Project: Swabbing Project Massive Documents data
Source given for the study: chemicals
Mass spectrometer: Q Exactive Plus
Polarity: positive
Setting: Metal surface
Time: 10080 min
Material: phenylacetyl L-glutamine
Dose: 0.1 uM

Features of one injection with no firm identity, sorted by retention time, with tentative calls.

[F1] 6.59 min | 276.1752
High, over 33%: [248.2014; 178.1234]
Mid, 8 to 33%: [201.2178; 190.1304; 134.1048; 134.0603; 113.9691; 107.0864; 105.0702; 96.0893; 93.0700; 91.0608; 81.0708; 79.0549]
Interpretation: Ion formula probably C20H22N+. This scan alone may not settle the call.

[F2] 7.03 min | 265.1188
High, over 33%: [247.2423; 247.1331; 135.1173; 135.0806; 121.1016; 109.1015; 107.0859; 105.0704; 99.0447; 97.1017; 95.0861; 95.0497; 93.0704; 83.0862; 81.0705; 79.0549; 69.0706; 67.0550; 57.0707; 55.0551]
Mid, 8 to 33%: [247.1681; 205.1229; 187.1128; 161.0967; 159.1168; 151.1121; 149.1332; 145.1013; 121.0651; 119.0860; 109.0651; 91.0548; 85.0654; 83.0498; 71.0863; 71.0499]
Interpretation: The ion is C13H17N2O4+. This scan alone may not settle the call. Estimated probability 0.93.
Fragment ions: m/z 161.0967 C11H13O+; m/z 159.1168 C12H15+; m/z 151.1121 C10H15O+; m/z 149.1332 C11H17+; m/z 145.1013 C11H13+; m/z 135.1173 C10H15+; m/z 135.0806 C9H11O+; m/z 121.1016 C9H13+; m/z 121.0651 C8H9O+; m/z 119.0860 C9H11+; m/z 109.1015 C8H13+; m/z 109.0651 C7H9O+; m/z 107.0859 C8H11+; m/z 105.0704 C8H9+; m/z 99.0447 C5H7O2+; m/z 97.1017 C7H13+; m/z 95.0861 C7H11+; m/z 95.0497 C6H7O+; m/z 93.0704 C7H9+; m/z 91.0548 C7H7+; m/z 85.0654 C5H9O+; m/z 83.0862 C6H11+; m/z 83.0498 C5H7O+; m/z 81.0705 C6H9+; m/z 79.0549 C6H7+; m/z 71.0863 C5H11+; m/z 71.0499 C4H7O+; m/z 69.0706 C5H9+; m/z 67.0550 C5H7+; m/z 57.0707 C4H9+; m/z 55.0551 C4H7+

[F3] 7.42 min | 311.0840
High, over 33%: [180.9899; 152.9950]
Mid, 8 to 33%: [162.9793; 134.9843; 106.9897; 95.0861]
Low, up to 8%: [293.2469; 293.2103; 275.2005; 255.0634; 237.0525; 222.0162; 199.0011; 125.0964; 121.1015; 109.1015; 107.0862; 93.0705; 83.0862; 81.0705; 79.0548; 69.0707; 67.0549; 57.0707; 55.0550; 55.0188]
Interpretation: By mass alone: 107.0862 C8H11+, 95.0861 C7H11+, 93.0705 C7H9+, 81.0705 C6H9+, 67.0549 C5H7+, 57.0707 C4H9+. No formula scored well. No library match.
